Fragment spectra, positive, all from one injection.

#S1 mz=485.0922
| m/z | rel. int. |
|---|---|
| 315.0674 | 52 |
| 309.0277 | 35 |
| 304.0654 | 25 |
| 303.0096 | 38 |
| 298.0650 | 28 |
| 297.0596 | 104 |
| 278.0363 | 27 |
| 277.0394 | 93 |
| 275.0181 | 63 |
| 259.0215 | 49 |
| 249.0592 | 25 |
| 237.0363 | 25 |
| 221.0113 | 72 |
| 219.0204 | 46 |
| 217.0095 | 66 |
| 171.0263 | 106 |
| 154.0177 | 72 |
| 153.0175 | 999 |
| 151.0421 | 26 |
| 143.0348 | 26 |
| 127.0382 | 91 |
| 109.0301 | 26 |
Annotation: C20H21O14+; most likely C20H20O14 as [M+H]+. No structure assigned. Likely class: Benzene and substituted derivatives. (p = 0.83). Eluted at 2.2 min.
Possible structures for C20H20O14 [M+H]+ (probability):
O=C(OCC1OC(OC(=O)c2cc(O)c(O)c(O)c2)C(O)C(O)C1O)c1cc(O)c(O)c(O)c1 (0.30)
O=C(OCC1OC(O)C(O)C(OC(=O)c2cc(O)c(O)c(O)c2)C1O)c1cc(O)c(O)c(O)c1 (0.07)
Hamamelitannin, O=C(OCC1OC(O)C(O)(COC(=O)c2cc(O)c(O)c(O)c2)C1O)c1cc(O)c(O)c(O)c1 (0.05)
something else (0.58)
Peak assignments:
297.0596 C13H13O8+
277.0394 C6H13O12+
275.0181 C13H7O7+
153.0175 C7H5O4+
127.0382 C6H7O3+

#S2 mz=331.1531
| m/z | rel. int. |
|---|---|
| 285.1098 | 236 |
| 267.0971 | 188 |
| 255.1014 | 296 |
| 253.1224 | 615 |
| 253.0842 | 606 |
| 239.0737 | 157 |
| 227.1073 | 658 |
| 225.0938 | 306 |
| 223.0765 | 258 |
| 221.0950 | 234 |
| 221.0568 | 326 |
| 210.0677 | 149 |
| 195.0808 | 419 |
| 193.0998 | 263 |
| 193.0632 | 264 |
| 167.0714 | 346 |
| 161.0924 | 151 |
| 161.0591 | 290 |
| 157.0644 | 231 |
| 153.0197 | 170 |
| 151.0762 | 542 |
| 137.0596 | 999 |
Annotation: Tentative composition C19H23O5+. This spectrum alone may not be enough to confirm it. Eluted at 3.3 min.

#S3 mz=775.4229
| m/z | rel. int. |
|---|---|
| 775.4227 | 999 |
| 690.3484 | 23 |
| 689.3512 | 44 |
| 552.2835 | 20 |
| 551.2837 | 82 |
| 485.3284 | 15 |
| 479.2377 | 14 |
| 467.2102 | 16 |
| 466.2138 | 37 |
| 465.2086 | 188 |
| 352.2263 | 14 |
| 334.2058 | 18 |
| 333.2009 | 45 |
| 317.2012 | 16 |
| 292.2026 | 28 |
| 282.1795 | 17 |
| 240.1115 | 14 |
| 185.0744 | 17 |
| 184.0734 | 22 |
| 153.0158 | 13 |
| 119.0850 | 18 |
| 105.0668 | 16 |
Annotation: Low-mass fragments fit 119.0850 C9H11+. Eluted at 5.8 min.

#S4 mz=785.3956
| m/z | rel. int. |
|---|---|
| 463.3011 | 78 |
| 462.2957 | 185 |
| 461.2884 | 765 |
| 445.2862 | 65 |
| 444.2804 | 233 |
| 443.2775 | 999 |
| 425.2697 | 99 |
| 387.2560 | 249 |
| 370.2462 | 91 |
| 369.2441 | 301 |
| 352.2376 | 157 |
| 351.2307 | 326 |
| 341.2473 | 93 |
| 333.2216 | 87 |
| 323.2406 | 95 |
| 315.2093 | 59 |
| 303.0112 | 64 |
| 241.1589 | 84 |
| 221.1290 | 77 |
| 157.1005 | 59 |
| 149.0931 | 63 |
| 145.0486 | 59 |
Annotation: C39H61O16+; most likely C39H60O16 as [M+H]+. No structure assigned. (p = 0.82). Eluted at 4.4 min.
Peak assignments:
462.2957 C27H42O6+•
461.2884 C27H41O6+
443.2775 C27H39O5+
425.2697 C27H37O4+
352.2376 C24H32O2+•
351.2307 C24H31O2+
341.2473 C23H33O2+
333.2216 C24H29O+
315.2093 C24H27+
241.1589 C17H21O+
157.1005 C12H13+
145.0486 C6H9O4+

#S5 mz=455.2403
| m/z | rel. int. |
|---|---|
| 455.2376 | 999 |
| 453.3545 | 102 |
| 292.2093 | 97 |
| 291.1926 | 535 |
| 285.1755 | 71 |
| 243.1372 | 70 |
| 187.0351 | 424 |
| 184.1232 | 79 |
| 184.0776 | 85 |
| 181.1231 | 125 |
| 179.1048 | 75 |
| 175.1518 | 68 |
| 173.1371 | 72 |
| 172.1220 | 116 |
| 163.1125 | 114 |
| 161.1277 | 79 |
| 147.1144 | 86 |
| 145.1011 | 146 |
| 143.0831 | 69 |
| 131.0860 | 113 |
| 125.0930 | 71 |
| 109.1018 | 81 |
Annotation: C25H36NaO6+; most likely C25H36O6 as [M+Na]+. No structure assigned. (p = 0.75). Eluted at 5.8 min.
Peak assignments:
455.2376 precursor
291.1926 C16H28NaO3+
243.1372 C16H19O2+
181.1231 C11H17O2+
179.1048 C9H16NaO2+
163.1125 C11H15O+
145.1011 C11H13+
131.0860 C10H11+
125.0930 C6H14NaO+
109.1018 C8H13+

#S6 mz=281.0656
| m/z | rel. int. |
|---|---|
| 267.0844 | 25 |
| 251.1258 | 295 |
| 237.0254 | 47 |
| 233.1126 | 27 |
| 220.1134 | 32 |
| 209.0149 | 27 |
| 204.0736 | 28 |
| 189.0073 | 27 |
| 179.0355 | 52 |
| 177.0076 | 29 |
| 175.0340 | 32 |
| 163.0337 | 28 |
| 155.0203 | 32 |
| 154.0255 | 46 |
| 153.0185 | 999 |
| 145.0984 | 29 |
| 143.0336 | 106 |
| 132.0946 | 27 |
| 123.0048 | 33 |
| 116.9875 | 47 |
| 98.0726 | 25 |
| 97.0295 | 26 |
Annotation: Tentative composition C13H13O7+. (p = 0.57). Eluted at 3.7 min.
Peak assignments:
153.0185 C7H5O4+
143.0336 C6H7O4+

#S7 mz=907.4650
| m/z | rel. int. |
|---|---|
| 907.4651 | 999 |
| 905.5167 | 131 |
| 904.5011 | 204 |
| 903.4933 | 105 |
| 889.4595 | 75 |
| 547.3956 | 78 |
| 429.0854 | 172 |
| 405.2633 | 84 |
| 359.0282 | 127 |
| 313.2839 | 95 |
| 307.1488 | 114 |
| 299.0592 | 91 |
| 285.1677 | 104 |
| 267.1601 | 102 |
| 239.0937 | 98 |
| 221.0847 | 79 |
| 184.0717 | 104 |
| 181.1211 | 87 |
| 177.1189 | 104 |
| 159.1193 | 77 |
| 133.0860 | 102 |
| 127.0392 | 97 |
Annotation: Low-mass fragments fit 133.0860 C6H13O3+, 127.0392 C6H7O3+. Often a marker: 133.0860 (polyethylene glycol unit); isomers are possible. Eluted at 6.3 min.

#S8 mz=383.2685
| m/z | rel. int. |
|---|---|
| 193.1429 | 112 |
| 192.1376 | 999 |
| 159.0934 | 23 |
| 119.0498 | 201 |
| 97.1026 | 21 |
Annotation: [2M+H]+ of C12H17NO, probably DEET, CCN(CC)C(=O)c1cccc(C)c1. This ion alone may not settle the call. (p = 0.75). Eluted at 4.5 min.
Peak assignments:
192.1376 C12H18NO+
119.0498 C8H7O+ (*C(=O)c1cccc(C)c1)

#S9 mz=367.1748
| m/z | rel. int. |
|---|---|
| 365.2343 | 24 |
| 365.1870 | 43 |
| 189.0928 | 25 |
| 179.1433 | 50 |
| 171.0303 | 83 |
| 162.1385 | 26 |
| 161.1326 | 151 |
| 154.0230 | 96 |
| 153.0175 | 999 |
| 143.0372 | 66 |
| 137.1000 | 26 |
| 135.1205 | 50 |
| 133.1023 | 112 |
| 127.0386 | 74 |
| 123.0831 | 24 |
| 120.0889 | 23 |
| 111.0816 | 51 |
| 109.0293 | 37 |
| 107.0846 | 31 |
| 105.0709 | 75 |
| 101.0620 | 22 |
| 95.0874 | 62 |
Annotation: C19H27O7+; most likely C19H26O7 as [M+H]+. No structure assigned. Likely class: Benzene and substituted derivatives. (p = 0.82). Eluted at 4.8 min.
Peak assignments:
179.1433 C12H19O+
161.1326 C12H17+
153.0175 C7H5O4+
127.0386 C6H7O3+

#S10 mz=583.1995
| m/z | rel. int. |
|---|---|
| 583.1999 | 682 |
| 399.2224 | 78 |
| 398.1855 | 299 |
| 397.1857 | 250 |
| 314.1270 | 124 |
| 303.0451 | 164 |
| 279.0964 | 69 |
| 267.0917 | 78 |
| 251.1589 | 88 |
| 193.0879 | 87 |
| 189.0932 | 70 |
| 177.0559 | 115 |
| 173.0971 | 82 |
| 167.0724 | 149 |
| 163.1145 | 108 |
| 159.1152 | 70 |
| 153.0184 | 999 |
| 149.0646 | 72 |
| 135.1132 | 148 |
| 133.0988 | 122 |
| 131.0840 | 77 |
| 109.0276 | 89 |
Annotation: Tentative composition C27H35O14+. This ion alone may not settle the call. (p = 0.58). Eluted at 3.5 min.
Peak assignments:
583.1999 precursor
397.1857 C20H29O8+
153.0184 C7H5O4+
109.0276 C6H5O2+

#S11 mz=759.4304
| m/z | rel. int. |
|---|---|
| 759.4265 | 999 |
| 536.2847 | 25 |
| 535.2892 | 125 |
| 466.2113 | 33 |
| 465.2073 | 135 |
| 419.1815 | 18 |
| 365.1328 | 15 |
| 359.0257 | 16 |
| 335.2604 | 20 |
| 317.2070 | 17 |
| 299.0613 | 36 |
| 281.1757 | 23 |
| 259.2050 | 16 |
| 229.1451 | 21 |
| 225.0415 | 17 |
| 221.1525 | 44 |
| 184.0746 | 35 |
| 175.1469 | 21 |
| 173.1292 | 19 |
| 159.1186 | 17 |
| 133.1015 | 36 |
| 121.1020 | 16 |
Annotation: Low-mass fragments fit 133.1015 C10H13+. Eluted at 6.2 min.

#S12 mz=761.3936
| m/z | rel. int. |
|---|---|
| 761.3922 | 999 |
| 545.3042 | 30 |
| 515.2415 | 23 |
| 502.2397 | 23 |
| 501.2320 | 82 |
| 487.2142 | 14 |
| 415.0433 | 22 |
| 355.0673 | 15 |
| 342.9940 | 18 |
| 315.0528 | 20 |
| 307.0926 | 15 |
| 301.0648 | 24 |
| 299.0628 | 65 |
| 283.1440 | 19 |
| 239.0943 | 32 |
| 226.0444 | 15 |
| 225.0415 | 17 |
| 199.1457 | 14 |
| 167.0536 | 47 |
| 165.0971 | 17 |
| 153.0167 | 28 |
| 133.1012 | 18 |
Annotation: Low-mass fragments fit 133.1012 C10H13+. Eluted at 4.3 min.

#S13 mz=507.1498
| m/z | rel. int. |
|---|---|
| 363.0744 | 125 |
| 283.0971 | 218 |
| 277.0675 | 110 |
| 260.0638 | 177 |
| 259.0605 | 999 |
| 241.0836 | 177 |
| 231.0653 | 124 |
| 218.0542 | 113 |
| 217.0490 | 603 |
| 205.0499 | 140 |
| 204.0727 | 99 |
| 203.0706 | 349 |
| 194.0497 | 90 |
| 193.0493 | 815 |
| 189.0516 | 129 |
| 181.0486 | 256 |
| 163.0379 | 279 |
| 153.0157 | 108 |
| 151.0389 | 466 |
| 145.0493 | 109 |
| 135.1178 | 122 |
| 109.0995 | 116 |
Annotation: Tentative composition C24H27O12+. (p = 0.82). Eluted at 4.1 min.
Peak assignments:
283.0971 C17H15O4+
259.0605 C14H11O5+
231.0653 C13H11O4+
217.0490 C12H9O4+
205.0499 C11H9O4+
203.0706 C12H11O3+
193.0493 C10H9O4+
181.0486 C9H9O4+
163.0379 C9H7O3+
151.0389 C8H7O3+
145.0493 C6H9O4+

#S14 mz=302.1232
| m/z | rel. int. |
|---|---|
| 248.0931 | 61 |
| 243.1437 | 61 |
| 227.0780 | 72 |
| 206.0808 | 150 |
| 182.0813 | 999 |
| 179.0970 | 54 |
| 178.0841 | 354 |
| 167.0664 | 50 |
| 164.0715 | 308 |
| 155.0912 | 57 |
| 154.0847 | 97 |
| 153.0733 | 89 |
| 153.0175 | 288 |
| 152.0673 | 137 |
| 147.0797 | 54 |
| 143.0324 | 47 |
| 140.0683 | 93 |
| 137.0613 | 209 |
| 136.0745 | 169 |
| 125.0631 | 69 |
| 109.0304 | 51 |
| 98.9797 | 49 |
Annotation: C13H20NO7+; most likely C13H19NO7 as [M+H]+. No structure assigned. (p = 0.76). Eluted at 2.1 min.
Peak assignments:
206.0808 C11H12NO3+
182.0813 C9H12NO3+
153.0175 C7H5O4+
147.0797 C10H11O+

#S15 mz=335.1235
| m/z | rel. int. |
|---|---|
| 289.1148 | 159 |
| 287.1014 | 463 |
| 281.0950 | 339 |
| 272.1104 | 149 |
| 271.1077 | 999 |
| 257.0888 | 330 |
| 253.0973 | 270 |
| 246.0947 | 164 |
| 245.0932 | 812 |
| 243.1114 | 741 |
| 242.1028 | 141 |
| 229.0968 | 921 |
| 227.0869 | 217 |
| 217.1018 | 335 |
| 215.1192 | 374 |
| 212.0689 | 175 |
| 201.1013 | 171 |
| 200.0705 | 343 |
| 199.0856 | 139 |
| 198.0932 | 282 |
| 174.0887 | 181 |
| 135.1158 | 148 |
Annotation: Neutral losses: CH2O2 + H2O to 271.1077. Eluted at 2.5 min.

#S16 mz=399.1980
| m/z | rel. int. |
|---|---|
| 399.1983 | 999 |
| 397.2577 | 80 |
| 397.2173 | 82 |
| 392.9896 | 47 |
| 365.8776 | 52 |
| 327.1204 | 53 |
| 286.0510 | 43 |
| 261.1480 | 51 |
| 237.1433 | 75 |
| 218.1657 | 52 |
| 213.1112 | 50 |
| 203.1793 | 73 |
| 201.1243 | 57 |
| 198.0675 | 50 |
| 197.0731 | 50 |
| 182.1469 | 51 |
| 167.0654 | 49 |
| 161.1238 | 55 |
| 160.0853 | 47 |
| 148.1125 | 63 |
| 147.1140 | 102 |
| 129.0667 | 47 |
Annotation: Tentative composition C18H32NaO8+. Eluted at 3.8 min.

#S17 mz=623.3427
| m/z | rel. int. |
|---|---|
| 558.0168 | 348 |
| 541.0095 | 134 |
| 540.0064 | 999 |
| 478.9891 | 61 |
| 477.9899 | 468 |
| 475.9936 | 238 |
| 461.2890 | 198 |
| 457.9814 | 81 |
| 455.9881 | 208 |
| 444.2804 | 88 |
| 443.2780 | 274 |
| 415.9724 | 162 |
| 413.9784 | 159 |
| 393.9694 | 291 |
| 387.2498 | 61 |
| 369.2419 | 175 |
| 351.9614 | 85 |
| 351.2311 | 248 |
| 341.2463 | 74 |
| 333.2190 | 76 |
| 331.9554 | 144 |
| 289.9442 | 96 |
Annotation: Tentative composition C33H51O11+. Eluted at 4.7 min.

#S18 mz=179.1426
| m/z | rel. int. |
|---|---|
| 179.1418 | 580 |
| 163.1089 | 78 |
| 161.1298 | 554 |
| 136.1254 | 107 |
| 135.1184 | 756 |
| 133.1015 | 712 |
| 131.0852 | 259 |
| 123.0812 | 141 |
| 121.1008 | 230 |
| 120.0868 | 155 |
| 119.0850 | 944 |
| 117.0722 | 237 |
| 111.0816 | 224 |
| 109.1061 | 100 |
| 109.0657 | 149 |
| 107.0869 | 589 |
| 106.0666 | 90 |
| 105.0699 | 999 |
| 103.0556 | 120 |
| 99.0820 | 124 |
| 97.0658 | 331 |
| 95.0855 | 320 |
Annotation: C12H19O+; most likely C12H18O as [M+H]+. No structure assigned. (p = 0.81). Eluted at 4.4 min.
Peak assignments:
179.1418 precursor
133.1015 C10H13+
131.0852 C10H11+
123.0812 C8H11O+
121.1008 C9H13+
119.0850 C9H11+
105.0699 C8H9+
95.0855 C7H11+

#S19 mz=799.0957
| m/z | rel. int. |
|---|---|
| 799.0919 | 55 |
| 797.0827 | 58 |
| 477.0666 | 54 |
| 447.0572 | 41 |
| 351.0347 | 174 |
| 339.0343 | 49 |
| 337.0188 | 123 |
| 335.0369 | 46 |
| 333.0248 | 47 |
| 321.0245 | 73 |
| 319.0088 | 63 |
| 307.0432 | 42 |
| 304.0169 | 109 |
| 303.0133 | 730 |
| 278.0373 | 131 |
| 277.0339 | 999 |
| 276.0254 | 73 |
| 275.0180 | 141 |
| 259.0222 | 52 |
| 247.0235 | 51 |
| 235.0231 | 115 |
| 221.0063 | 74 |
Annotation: C35H27O22+; most likely C35H26O22 as [M+H]+. No structure assigned. Likely class: Tannins. (p = 0.77). Eluted at 2.9 min.
Peak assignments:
799.0919 precursor
477.0666 C21H17O13+
447.0572 C20H15O12+
351.0347 C15H11O10+
339.0343 C14H11O10+
337.0188 C14H9O10+
333.0248 C15H9O9+
321.0245 C14H9O9+
307.0432 C14H11O8+
277.0339 C13H9O7+
275.0180 C13H7O7+
259.0222 C13H7O6+
247.0235 C12H7O6+
235.0231 C11H7O6+

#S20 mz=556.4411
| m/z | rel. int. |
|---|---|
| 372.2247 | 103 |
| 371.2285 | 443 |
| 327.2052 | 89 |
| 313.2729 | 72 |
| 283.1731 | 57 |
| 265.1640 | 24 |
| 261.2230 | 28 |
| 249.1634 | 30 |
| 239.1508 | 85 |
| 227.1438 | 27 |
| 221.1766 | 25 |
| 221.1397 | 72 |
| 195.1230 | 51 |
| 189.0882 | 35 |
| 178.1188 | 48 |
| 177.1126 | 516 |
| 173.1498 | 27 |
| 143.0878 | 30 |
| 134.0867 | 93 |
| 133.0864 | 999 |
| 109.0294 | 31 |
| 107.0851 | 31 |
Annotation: [M+NH4]+ of C28H58O9; a weak lead is Octaethylene glycol monododecyl ether, CCCCCCCCCCCCOCCOCCOCCOCCOCCOCCOCCOCCO or something close to it. Likely class: Organooxygen compounds. (p = 0.64). Eluted at 6.4 min.
Possible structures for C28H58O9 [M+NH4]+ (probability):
Octaethylene glycol monododecyl ether, CCCCCCCCCCCCOCCOCCOCCOCCOCCOCCOCCOCCO (0.64)
something else (0.36)
Peak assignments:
371.2285 C16H35O9+
195.1230 C8H19O5+
177.1126 C8H17O4+
133.0864 C6H13O3+

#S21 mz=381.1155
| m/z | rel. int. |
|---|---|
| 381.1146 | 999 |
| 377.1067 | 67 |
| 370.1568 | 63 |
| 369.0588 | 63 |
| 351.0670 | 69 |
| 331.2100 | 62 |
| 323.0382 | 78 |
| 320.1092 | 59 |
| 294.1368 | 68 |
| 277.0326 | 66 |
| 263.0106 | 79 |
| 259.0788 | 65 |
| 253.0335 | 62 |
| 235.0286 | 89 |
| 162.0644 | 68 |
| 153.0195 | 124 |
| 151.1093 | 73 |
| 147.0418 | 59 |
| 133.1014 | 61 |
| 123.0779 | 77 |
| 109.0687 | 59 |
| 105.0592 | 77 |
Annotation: Tentative composition C16H22NaO9+. (p = 0.61). Eluted at 2.2 min.
Peak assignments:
381.1146 precursor
351.0670 C14H16NaO9+
323.0382 C12H12NaO9+
320.1092 C13H20O9+•
259.0788 C9H16NaO7+
253.0335 C11H9O7+
151.1093 C8H16NaO+
147.0418 C7H8NaO2+
133.1014 C10H13+
123.0779 C6H12NaO+

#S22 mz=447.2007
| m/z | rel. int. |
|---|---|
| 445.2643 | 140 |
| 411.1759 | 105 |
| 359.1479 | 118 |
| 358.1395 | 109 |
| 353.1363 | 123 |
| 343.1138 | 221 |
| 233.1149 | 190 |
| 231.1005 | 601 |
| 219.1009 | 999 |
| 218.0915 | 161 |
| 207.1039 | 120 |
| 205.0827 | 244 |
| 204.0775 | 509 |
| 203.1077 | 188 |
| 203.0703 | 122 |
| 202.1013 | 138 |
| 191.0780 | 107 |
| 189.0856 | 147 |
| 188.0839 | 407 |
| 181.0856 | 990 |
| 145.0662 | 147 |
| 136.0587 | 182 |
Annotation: Tentative composition C24H31O8+. This ion alone may not settle the call. (p = 0.85). Eluted at 5.0 min.
Peak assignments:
359.1479 C20H23O6+
358.1395 C20H22O6+•
353.1363 C21H21O5+
231.1005 C14H15O3+
219.1009 C13H15O3+
204.0775 C12H12O3+•
203.0703 C12H11O3+
188.0839 C12H12O2+•
181.0856 C10H13O3+

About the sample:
Organism or sample type: Acer (maple)
Mass spectrometer: maXis
Study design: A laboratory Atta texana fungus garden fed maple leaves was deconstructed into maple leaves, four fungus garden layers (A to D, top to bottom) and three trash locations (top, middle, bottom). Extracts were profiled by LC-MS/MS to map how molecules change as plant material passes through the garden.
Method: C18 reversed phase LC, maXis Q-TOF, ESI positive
Material: maple leaves
Extract: dichloromethane-methanol (2:1)
Title: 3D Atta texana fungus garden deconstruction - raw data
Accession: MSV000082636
